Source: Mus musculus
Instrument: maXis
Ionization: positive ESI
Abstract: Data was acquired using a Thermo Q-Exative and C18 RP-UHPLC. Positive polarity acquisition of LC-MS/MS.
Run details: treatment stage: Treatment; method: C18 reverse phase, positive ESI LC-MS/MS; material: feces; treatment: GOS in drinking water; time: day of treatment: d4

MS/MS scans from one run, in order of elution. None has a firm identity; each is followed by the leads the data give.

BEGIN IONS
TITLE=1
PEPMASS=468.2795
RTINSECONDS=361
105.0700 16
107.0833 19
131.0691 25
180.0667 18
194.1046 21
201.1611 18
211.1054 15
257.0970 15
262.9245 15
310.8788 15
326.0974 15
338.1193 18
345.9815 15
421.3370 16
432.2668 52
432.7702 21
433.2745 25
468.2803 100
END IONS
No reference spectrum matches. No confident formula. Low-mass fragments fit 105.0700 C8H9+.

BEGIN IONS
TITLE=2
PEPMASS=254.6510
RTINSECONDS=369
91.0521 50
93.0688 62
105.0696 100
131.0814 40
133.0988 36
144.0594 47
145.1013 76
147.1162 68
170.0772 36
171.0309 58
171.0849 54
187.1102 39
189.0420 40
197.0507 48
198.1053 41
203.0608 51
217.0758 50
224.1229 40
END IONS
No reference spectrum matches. No confident formula.

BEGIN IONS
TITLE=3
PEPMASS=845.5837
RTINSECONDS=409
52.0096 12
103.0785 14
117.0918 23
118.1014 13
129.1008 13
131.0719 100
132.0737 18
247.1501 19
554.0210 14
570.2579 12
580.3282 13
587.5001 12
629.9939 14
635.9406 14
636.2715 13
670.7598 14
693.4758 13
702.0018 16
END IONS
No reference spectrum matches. No confident formula. Low-mass fragments fit 117.0918 C6H13O2+.
